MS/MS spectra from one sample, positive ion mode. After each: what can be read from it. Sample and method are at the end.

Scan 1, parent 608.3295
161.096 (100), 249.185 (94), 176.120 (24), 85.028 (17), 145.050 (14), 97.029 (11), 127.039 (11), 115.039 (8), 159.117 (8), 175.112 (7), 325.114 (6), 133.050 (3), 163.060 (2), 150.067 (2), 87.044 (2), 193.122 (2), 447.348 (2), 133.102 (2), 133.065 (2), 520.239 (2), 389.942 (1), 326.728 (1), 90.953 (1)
By mass alone: 159.117 C12H15+, 145.050 C6H9O4+, 127.039 C6H7O3+, 115.039 C5H7O3+, 97.029 C5H5O2+, 85.028 C4H5O2+. Tentative formulas, best first: C28H50NO13+, score 0.43. Elutes at 3.9 min.

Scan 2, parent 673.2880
551.226 (100), 550.217 (73, C29H32N3O8+), 478.195 (34, C23H30N2O9+•), 351.099 (31, C19H15N2O5+), 293.092 (25, C17H13N2O3+), 446.171 (23, C25H24N3O5+), 456.157 (18, C26H22N3O5+), 519.201 (16, C30H31O8+), 166.086 (15, C9H12NO2+), 397.141 (8, C21H21N2O6+), 366.122 (8), 138.092 (8, C8H12NO+), 641.260 (7, C35H37N4O8+ loss of CH4O), 476.182 (7, C26H26N3O6+), 333.085 (6), 383.121 (6, C15H19N4O8+), 337.118 (5, C19H17N2O4+), 371.123 (5, C19H19N2O6+), 536.198 (5), 307.106 (5), 322.135 (5), 355.134 (5, C24H19O3+), 178.071 (4)
Likely formula C36H40N4O9 ([M+H]+, ion C36H41N4O9+). Class: Tetrapyrroles and derivatives. Elutes at 4.0 min.

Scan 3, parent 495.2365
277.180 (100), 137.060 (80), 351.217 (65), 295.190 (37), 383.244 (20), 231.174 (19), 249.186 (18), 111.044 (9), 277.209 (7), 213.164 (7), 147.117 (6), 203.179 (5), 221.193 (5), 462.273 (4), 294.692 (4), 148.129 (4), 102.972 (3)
By mass alone: 147.117 C11H15+, 111.044 C6H7O2+. Tentative formulas, best first: C27H36NaO7+, score 0.49; C22H40O10P+, score 0.47. Elutes at 4.0 min.

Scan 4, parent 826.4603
467.316 (100, C30H43O4+), 85.029 (60, C4H5O2+), 145.050 (50, C6H9O4+), 385.238 (48, C24H33O4+), 325.216 (43, C22H29O2+), 189.128 (31, C13H17O+), 127.039 (24, C6H7O3+), 449.306 (24, C30H41O3+), 367.227 (24, C24H31O3+), 343.228 (24, C22H31O3+), 109.101 (22, C8H13+), 97.028 (17, C5H5O2+), 425.305 (16, C28H41O3+), 147.117 (13, C11H15+), 403.249 (11, C24H35O5+), 163.060 (10, C6H11O5+), 307.206 (9, C22H27O+), 423.290 (9, C28H39O3+), 407.297 (9), 83.086 (9, C6H11+), 171.117 (8, C13H15+), 485.326 (8, C30H45O5+), 107.086 (7, C8H11+), 145.101 (7, C11H13+), 175.112 (7, C12H15O+), 149.096 (6, C10H13O+), 283.206 (6, C20H27O+), 341.211 (6, C22H29O3+), 349.216 (5, C24H29O2+), 109.028 (5, C6H5O2+), 135.081 (3), 159.117 (3), 259.169 (3), 281.190 (3), 161.132 (3), 223.149 (3)
Likely formula C42H64O15 ([M+NH4]+, ion C42H68NO15+). Class: Steroids and steroid derivatives. Elutes at 4.0 min.

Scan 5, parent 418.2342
204.066 (100, C11H10NO3+), 341.150 (29, C19H21N2O4+ loss of C3H11NO), 172.039 (14, C10H6NO2+), 150.092 (5, C9H12NO+), 373.176 (2)
Tentative composition C22H32N3O5+. Elutes at 4.0 min.

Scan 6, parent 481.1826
421.161 (100, C20H25N2O8+ loss of C2H4O2), 136.076 (99, C8H10NO+), 75.044 (59, C3H7O2+), 389.135 (52, C19H21N2O7+ loss of C3H8O3), 283.071 (50), 315.097 (34, C16H15N2O5+), 353.078 (33), 164.071 (29, C9H10NO2+), 329.113 (25, C17H17N2O5+), 289.118 (22, C15H17N2O4+), 255.077 (20, C14H11N2O3+), 417.129 (20, C20H21N2O8+ loss of C2H8O2), 347.124 (18, C17H19N2O6+), 357.109 (16), 375.120 (14, C18H19N2O7+), 148.076 (13, C9H10NO+), 385.105 (12), 108.081 (12, C7H10N+), 317.113 (11, C16H17N2O5+), 371.086 (11, C15H17NO10+•), 297.087 (10), 313.117 (9), 371.125 (7, C19H19N2O6+), 227.082 (7, C13H11N2O2+), 325.082 (7), 311.066 (7), 449.155 (7, C21H25N2O9+ loss of CH4O), 143.034 (7, C6H7O4+), 307.070 (7), 215.082 (7, C12H11N2O2+), 361.140 (7, C18H21N2O6+), 345.145 (4, C18H21N2O5+), 329.079 (4), 343.094 (4), 341.113 (4), 319.129 (4)
Tentative composition C22H29N2O10+. Elutes at 4.1 min.

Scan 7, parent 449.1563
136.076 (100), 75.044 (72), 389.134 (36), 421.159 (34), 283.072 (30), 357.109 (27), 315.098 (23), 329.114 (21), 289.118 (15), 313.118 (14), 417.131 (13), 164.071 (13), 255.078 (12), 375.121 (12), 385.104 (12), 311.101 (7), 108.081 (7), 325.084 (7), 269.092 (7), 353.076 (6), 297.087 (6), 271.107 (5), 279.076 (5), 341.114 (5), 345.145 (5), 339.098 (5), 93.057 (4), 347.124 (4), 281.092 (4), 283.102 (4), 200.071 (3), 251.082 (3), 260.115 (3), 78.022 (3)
Neutral losses: CH4O to 417.131. Tentative formulas, best first: C21H25N2O9+, score 0.60. If right, neutral C21H24N2O9, [M+H]+. If C21H25N2O9+: peaks explained: 417.131 C20H21N2O8+, 389.134 C19H21N2O7+, 385.104 C19H17N2O7+, 375.121 C18H19N2O7+, 357.109 C18H17N2O6+, 353.076 C18H13N2O6+, 347.124 C17H19N2O6+, 345.145 C18H21N2O5+, 341.114 C18H17N2O5+, 339.098 C18H15N2O5+, 329.114 C17H17N2O5+, 315.098 C16H15N2O5+, 313.118 C17H17N2O4+, 297.087 C16H13N2O4+, 289.118 C15H17N2O4+, 283.072 C15H11N2O4+, 271.107 C15H15N2O3+, 269.092 C15H13N2O3+, 164.071 C9H10NO2+, 136.076 C8H10NO+, 108.081 C7H10N+, 75.044 C3H7O2+. Elutes at 4.1 min.

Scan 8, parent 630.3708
173.154 (100, C10H21O2+), 365.293 (55), 115.112 (34, C7H15O+), 117.091 (28, C6H13O2+), 85.029 (9, C4H5O2+), 127.039 (8, C6H7O3+), 272.050 (5), 97.029 (5, C5H5O2+), 572.835 (5), 174.183 (5)
Tentative composition C28H56NO14+. Elutes at 4.1 min.

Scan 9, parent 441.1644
377.111 (100), 409.137 (100, C20H22N2NaO6+ loss of CH4O), 345.086 (27), 381.142 (6, C19H22N2NaO5+ loss of C2H4O2), 359.101 (5), 441.167 (5, C21H26N2NaO7+ (precursor)), 363.108 (4), 119.946 (4), 364.853 (4)
Tentative composition C21H26N2NaO7+. This ion alone may not settle the call. Elutes at 4.1 min.

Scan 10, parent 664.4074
467.316 (100, C30H43O4+), 109.101 (45, C8H13+), 325.216 (40, C22H29O2+), 189.127 (36, C13H17O+), 449.304 (35), 425.305 (26, C28H41O3+), 385.237 (25, C24H33O4+), 407.294 (25, C28H39O2+), 367.227 (21, C24H31O3+), 259.168 (16, C17H23O2+), 343.227 (16, C22H31O3+), 175.112 (16, C12H15O+), 147.117 (15, C11H15+), 307.204 (14), 149.096 (12, C10H13O+), 199.148 (11, C15H19+), 107.086 (11, C8H11+), 161.132 (11, C12H17+), 171.117 (10, C13H15+), 145.101 (10, C11H13+), 83.086 (10, C6H11+), 423.288 (9, C28H39O3+), 159.117 (8, C12H15+), 349.216 (8, C24H29O2+), 225.164 (7, C17H21+), 137.096 (7, C9H13O+), 485.327 (7, C30H45O5+), 267.175 (7, C19H23O+), 135.081 (6, C9H11O+), 283.205 (6, C20H27O+), 241.159 (6, C17H21O+), 135.117 (6, C10H15+), 133.101 (4, C10H13+), 217.158 (4), 281.191 (4), 231.138 (4)
Likely formula C36H54O10 ([M+NH4]+, ion C36H58NO10+). Class: Steroids and steroid derivatives. Elutes at 4.1 min.
Chance of each structure for C36H54O10 [M+NH4]+: CC(C)=CC1CC(C)(O)C2C(CC3(C)C4CC=C5C(CC(OC6OC(CO)C(O)C(O)C6O)C(=O)C5(C)C)C4(C)C(=O)CC23C)O1 (in silico) (12%); other (88%)

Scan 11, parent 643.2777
241.134 (100, C15H17N2O+), 269.128 (44, C16H17N2O2+), 583.258 (22), 611.251 (20, C34H35N4O7+ loss of CH4O), 615.283 (9, C34H39N4O7+ loss of CO), 458.171 (9, C26H24N3O5+), 454.176 (9, C27H24N3O4+), 473.195 (7, C29H29O6+), 643.271 (6, C35H39N4O8+ (precursor)), 240.091 (2), 240.126 (2), 150.092 (2), 565.242 (2), 76.950 (2), 227.881 (2), 285.292 (2)
Tentatively Ep-PxB-6, C=CC1=C(C)C(=Cc2[nH]c(C3c4[nH]c(Cc5[nH]c(C=O)c(C)c5CCO)c(C)c4C(=O)C3C(=O)OC)c(CCC(=O)O)c2C)NC1=O (C35H38N4O8, [M+H]+). Class: Tetrapyrroles and derivatives. Elutes at 4.1 min.
Chance of each structure for C35H38N4O8 [M+H]+: Ep-PxB-6, C=CC1=C(C)C(=Cc2[nH]c(C3c4[nH]c(Cc5[nH]c(C=O)c(C)c5CCO)c(C)c4C(=O)C3C(=O)OC)c(CCC(=O)O)c2C)NC1=O (50%); C=CC1=C(C)C(Cc2[nH]c(C3c4[nH]c(Cc5[nH]c(C=O)c(C=O)c5CC)c(C)c4C(=O)C3C(=O)OC)c(CCC(=O)O)c2C)NC1=O (in silico) (3%); other (47%)

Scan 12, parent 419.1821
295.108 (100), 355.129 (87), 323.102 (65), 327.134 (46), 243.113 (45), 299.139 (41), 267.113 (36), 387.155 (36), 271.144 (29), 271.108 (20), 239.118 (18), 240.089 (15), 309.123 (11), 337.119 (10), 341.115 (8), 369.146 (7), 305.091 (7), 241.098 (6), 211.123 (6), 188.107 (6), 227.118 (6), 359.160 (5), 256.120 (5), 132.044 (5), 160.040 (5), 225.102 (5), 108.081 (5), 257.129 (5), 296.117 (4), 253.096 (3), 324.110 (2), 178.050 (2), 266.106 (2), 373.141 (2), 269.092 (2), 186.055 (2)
Neutral losses: CH4O to 387.155, C6H12O6 to 239.118. Tentative formulas, best first: C21H27N2O7+, score 0.58. If right, neutral C21H26N2O7, [M+H]+. If C21H27N2O7+: peaks explained: 387.155 C20H23N2O6+, 369.146 C20H21N2O5+, 359.160 C19H23N2O5+, 355.129 C19H19N2O5+, 341.115 C18H17N2O5+, 337.119 C19H17N2O4+, 327.134 C18H19N2O4+, 323.102 C18H15N2O4+, 309.123 C18H17N2O3+, 305.091 C18H13N2O3+, 299.139 C17H19N2O3+, 271.144 C16H19N2O2+, 271.108 C15H15N2O3+, 267.113 C16H15N2O2+, 257.129 C15H17N2O2+, 243.113 C14H15N2O2+, 241.098 C14H13N2O2+, 239.118 C15H15N2O+, 227.118 C14H15N2O+, 225.102 C14H13N2O+, 211.123 C14H15N2+, 188.107 C12H14NO+, 160.040 C9H6NO2+, 132.044 C8H6NO+, 108.081 C7H10N+. Elutes at 4.1 min.

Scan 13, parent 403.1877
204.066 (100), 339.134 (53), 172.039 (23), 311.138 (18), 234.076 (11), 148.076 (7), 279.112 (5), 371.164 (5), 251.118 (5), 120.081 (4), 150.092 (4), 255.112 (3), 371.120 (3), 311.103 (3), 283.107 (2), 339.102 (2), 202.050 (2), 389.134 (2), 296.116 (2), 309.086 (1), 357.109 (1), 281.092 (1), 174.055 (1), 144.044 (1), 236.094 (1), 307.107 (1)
Tentative formulas, best first: C21H27N2O6+, score 0.12. Elutes at 4.1 min.

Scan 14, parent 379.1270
242.042 (100, C11H9NNaO4+), 379.126 (99, C19H20N2NaO5+ (precursor)), 230.042 (20, C10H9NNaO4+), 106.941 (4)
Tentative composition C19H20N2NaO5+. This ion alone may not settle the call. Elutes at 4.1 min.

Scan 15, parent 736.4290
319.227 (100, C20H31O3+), 453.337 (75, C30H45O3+), 109.101 (66, C8H13+), 135.117 (51, C10H15+), 189.164 (39, C14H21+), 179.143 (34, C12H19O+), 435.325 (29, C30H43O2+), 471.345 (26, C30H47O4+), 353.248 (26, C24H33O2+), 425.339 (23), 161.133 (21, C12H17+), 149.096 (20, C10H13O+), 217.159 (19, C15H21O+), 371.260 (18, C24H35O3+), 107.086 (17, C8H11+), 175.148 (16, C13H19+), 325.252 (16, C23H33O+), 177.128 (15, C12H17O+), 95.086 (14, C7H11+), 159.117 (14, C12H15+), 121.101 (14, C9H13+), 133.102 (14, C10H13+), 311.237 (13, C22H31O+), 147.117 (13, C11H15+), 93.070 (12, C7H9+), 81.070 (12, C6H9+), 119.086 (12, C9H11+), 175.112 (12, C12H15O+), 369.280 (12, C25H37O2+), 389.270 (7, C24H37O4+), 85.029 (7, C4H5O2+), 109.029 (7, C6H5O2+), 105.018 (6, C3H5O4+), 123.117 (6, C9H15+), 127.039 (5, C6H7O3+), 125.096 (5, C8H13O+)
Likely formula C39H58O12 ([M+NH4]+, ion C39H62NO12+). Elutes at 4.2 min.

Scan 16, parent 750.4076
467.316 (100, C30H43O4+), 325.216 (41, C22H29O2+), 385.238 (40, C24H33O4+), 189.127 (37, C13H17O+), 109.101 (30, C8H13+), 85.029 (28, C4H5O2+), 127.039 (27, C6H7O3+), 449.306 (23, C30H41O3+), 147.117 (23, C11H15+), 367.228 (21, C24H31O3+), 343.227 (17, C22H31O3+), 109.028 (16, C6H5O2+), 97.029 (14, C5H5O2+), 105.018 (14, C3H5O4+), 283.204 (13), 425.305 (13, C28H41O3+), 159.029 (12, C6H7O5+), 307.206 (12, C22H27O+), 407.295 (12, C28H39O2+), 107.086 (10, C8H11+), 145.101 (10, C11H13+), 145.050 (10, C6H9O4+), 423.287 (10), 213.040 (10, C9H9O6+), 149.096 (9, C10H13O+), 175.113 (9, C12H15O+), 225.163 (8, C17H21+), 171.117 (8, C13H15+), 349.217 (7, C24H29O2+), 161.133 (7, C12H17+), 87.008 (7, C3H3O3+), 105.070 (7, C8H9+), 81.034 (7, C5H5O+), 403.249 (6, C24H35O5+), 485.327 (6, C30H45O5+), 231.051 (6, C9H11O7+)
Likely formula C39H56O13 ([M+NH4]+, ion C39H60NO13+). Elutes at 4.3 min.
Chance of each structure for C39H56O13 [M+NH4]+: CC(C)=CC1CC(C)(O)C2C(CC3(C)C4CC=C5C(CC(OC6OC(COC(=O)CC(=O)O)C(O)C(O)C6O)C(=O)C5(C)C)C4(C)C(=O)CC23C)O1 (in silico) (17%); other (83%)

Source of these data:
Source: Cucumis melo
Mass spectrometer: Q Exactive
Sample metadata: material: leaf 6; treatment: Pseudomonas 3610
Dataset: bacterized plants
